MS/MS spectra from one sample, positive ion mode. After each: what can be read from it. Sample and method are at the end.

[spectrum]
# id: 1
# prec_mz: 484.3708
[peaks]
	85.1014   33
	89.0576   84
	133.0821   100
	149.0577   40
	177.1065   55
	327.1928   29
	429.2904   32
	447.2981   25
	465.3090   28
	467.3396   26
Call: Small ions: 85.1014 C6H13+. No formula scored well. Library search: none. Retention 384 s.

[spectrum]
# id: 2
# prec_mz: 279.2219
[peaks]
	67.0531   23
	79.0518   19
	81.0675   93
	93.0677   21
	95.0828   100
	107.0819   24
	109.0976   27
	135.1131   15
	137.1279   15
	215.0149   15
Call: No formula scored well. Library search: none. Retention 393 s.

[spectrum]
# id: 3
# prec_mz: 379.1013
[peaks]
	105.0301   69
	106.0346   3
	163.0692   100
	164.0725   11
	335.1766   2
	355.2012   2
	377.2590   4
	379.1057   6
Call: Candidate ion formulas, none certain: C18H18F2N2O3P+ (75% of fragment height); C12H20N4O8P+ (70% of fragment height). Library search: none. Retention 398 s.

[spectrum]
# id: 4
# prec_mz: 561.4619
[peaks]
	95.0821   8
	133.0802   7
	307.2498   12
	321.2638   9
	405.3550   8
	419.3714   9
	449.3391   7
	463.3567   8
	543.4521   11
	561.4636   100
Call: Mass differences fit H2O to 543.4521. No formula scored well. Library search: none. Retention 410 s.

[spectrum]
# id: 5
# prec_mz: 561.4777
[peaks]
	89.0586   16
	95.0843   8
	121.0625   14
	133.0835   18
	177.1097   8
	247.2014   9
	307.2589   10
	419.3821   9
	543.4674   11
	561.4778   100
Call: Mass differences fit H2O to 543.4674. Small ions: 89.0586 C4H9O2+. No formula scored well. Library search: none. Retention 413 s.

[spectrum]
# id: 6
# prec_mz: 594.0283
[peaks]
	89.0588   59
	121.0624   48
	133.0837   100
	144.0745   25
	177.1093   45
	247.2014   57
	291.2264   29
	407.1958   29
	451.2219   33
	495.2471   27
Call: Small ions: 89.0588 C4H9O2+. No formula scored well. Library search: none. Retention 413 s.

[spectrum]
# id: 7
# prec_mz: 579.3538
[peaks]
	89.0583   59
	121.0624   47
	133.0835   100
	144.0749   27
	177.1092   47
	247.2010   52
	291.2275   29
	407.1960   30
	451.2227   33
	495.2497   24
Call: Small ions: 89.0583 C4H9O2+. No formula scored well. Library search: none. Retention 413 s.

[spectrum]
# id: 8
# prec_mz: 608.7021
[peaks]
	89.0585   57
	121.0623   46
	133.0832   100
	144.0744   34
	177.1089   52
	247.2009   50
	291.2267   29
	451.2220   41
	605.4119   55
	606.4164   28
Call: Small ions: 89.0585 C4H9O2+. No formula scored well. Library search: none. Retention 414 s.

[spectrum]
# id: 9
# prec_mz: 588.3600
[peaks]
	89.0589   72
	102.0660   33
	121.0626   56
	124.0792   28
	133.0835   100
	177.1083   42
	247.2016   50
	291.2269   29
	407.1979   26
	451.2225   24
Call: Small ions: 89.0589 C4H9O2+. No formula scored well. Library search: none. Retention 414 s.

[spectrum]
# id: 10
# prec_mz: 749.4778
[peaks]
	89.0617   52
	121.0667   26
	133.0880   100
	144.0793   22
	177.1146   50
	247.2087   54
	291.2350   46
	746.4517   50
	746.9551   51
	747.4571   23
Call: Small ions: 89.0617 C4H9O2+. No formula scored well. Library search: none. Retention 414 s.

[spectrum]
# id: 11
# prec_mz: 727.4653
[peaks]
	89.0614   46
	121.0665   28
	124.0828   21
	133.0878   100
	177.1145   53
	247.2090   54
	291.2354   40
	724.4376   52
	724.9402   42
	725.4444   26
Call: Small ions: 89.0614 C4H9O2+. No formula scored well. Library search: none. Retention 415 s.

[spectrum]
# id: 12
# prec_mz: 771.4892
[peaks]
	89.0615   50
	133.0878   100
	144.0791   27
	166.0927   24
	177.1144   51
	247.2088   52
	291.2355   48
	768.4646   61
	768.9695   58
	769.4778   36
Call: Small ions: 89.0615 C4H9O2+. No formula scored well. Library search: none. Retention 415 s.

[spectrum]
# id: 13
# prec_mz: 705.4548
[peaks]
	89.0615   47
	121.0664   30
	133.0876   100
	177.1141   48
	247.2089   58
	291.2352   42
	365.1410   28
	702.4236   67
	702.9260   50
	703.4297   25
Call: Small ions: 89.0615 C4H9O2+. No formula scored well. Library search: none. Retention 415 s.

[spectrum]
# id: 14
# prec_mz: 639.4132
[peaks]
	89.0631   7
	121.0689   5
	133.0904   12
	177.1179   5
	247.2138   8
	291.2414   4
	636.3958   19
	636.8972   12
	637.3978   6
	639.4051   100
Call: Tentative composition C33H60NaO10+. This scan alone may not settle the call. Retention 419 s.

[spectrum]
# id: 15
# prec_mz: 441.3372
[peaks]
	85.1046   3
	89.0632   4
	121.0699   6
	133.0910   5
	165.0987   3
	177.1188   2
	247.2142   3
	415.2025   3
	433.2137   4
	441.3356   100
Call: Tentative composition C24H45N2O5+. This scan alone may not settle the call. Retention 430 s.

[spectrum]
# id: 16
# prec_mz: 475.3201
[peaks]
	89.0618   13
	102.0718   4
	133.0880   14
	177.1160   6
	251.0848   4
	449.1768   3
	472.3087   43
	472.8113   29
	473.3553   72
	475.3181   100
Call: Tentative composition C27H43N2O5+. The call may need more than this one scan. Retention 435 s.

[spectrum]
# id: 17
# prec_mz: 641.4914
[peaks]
	71.0870   7 (C5H11+)
	85.1030   19 (C6H13+)
	87.0462   7
	89.0614   75 (C4H9O2+)
	113.1344   8 (C8H17+)
	133.0881   100 (C6H13O3+)
	177.1145   47 (C8H17O4+)
	221.1398   7 (C10H21O5+)
	472.3041   10
	639.4152   26
Call: Likely formula C33H68O11 ([M+H]+, ion C33H69O11+). This scan alone may not settle the call. Estimated probability 0.71. Retention 436 s.
Candidates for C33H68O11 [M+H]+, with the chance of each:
- C13-Alcohol-10-ethoxylate, CCCCCCCCCCCCCOCCOCCOCCOCCOCCOCCOCCOCCOCCOCCO, p=0.21
- other, p=0.79

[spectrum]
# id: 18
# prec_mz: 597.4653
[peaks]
	85.1035   14
	89.0612   57 (C4H9O2+)
	113.1347   7
	133.0877   100 (C6H13O3+)
	134.0923   8
	177.1141   41 (C8H17O4+)
	221.1410   10 (C10H21O5+)
	381.0985   8
	428.2791   9
	595.3889   28
Call: Likely formula C31H64O10 ([M+H]+, ion C31H65O10+). This scan alone may not settle the call. Estimated probability 0.70. Retention 436 s.
Candidates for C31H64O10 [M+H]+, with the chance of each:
- CCCCCCCCCCCCCOCCOCCOCCOCCOCCOCCOCCOCCOCCO, p=0.16
- CC(C)CCCCCCCCCCOCCOCCOCCOCCOCCOCCOCCOCCOCCO, p=0.03
- other, p=0.81

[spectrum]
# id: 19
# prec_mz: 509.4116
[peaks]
	85.1025   15 (C6H13+)
	89.0611   61
	133.0878   88
	134.0896   8
	177.1155   30
	283.1771   9 (C12H27O7+)
	327.2035   9 (C14H31O8+)
	333.1920   12
	415.1880   11
	507.3349   100
Call: Tentative composition C27H57O8+. Estimated probability 0.52. Retention 436 s.
Candidates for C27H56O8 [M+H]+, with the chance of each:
- CCCCCCCCCCCCCOCCOCCOCCOCCOCCOCCOCCO, p=0.21
- CC(C)CCCCCCCCCCOCCOCCOCCOCCOCCOCCOCCO, p=0.04
- other, p=0.75

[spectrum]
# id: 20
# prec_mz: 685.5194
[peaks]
	85.1028   12 (C6H13+)
	87.0462   7
	89.0622   51
	111.1186   6 (C8H15+)
	117.0931   7 (C6H13O2+)
	133.0879   100 (C6H13O3+)
	134.0910   8
	177.1142   49 (C8H17O4+)
	221.1413   12 (C10H21O5+)
	683.4407   8
Call: [M+H]+ of C35H72O12; a weak lead is CCCCCCCCCCCCCOCCOCCOCCOCCOCCOCCOCCOCCOCCOCCOCCO or something close to it. Estimated probability 0.50. Retention 436 s.
Candidates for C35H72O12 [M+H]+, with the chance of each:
- CCCCCCCCCCCCCOCCOCCOCCOCCOCCOCCOCCOCCOCCOCCOCCO, p=0.42
- CC(C)CCCCCCCCCCOCCOCCOCCOCCOCCOCCOCCOCCOCCOCCOCCO, p=0.05
- other, p=0.53

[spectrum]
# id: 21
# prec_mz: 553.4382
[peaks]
	71.0876   9 (C5H11+)
	85.1028   13 (C6H13+)
	89.0616   66 (C4H9O2+)
	117.0929   7 (C6H13O2+)
	133.0878   100 (C6H13O3+)
	134.0912   6
	177.1143   41 (C8H17O4+)
	221.1413   8 (C10H21O5+)
	371.2356   6
	551.3629   33
Call: Tentative composition C29H61O9+. This scan alone may not settle the call. Estimated probability 0.73. Retention 437 s.
Candidates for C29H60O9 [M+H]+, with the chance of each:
- CCCCCCCCCCCCCOCCOCCOCCOCCOCCOCCOCCOCCO, p=0.15
- other, p=0.85

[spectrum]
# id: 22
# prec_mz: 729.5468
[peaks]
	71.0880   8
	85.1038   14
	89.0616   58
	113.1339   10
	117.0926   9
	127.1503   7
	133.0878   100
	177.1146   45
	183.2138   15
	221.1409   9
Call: Small ions: 113.1339 C8H17+, 89.0616 C4H9O2+. No formula scored well. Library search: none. Retention 439 s.

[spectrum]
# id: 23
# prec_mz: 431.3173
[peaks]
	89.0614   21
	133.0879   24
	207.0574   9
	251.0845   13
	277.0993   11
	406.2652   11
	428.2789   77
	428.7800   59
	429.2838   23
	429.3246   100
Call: Tentative composition C25H44NaO4+. This ion alone may not settle the call. Much of the strong signal is not assigned to this ion. Retention 441 s.

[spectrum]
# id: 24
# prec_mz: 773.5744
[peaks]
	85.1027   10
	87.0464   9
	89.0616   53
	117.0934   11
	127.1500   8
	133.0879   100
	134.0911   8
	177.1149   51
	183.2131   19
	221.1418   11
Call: Small ions: 127.1500 C9H19+, 89.0616 C4H9O2+, 85.1027 C6H13+. No formula scored well. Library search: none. Retention 445 s.

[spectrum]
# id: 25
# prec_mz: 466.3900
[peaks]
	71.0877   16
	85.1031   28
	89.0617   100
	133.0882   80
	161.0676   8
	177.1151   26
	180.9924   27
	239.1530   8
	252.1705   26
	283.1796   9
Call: Small ions: 89.0617 C4H9O2+, 85.1031 C6H13+. No formula scored well. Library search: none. Retention 450 s.

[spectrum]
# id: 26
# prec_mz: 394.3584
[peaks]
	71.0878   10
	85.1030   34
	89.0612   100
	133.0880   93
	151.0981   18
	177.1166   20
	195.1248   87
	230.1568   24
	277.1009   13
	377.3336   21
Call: Mass differences fit NH3 to 377.3336. Small ions: 89.0612 C4H9O2+, 85.1030 C6H13+. No formula scored well. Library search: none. Retention 452 s.

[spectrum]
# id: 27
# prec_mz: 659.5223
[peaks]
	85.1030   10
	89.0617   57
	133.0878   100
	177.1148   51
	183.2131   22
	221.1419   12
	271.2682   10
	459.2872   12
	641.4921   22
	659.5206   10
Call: Tentative composition C33H72NO11+. What was isolated is the M+1 isotope of that ion. Estimated probability 0.51. Retention 454 s.

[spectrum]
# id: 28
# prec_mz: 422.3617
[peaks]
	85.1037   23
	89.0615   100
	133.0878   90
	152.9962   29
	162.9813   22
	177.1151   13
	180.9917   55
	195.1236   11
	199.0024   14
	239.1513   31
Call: Small ions: 89.0615 C4H9O2+. No formula scored well. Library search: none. Retention 456 s.

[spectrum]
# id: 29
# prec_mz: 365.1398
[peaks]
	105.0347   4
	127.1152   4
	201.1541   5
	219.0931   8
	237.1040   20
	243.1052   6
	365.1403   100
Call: Tentative composition C20H22NaO5+. This scan alone may not settle the call. Retention 463 s.

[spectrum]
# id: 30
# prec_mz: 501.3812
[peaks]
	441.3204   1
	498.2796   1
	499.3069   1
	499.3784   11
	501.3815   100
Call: Tentative composition C26H54NaO7+. This ion alone may not settle the call. Retention 465 s.

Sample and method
Source: Homo sapiens
Instrument: maXis
Preparation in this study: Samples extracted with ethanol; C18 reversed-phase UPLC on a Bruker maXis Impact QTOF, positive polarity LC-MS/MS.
Clinical group: healthy late preterm infant
Material: oral cavity swab
Method: C18 RP-UPLC maXis Impact positive mode
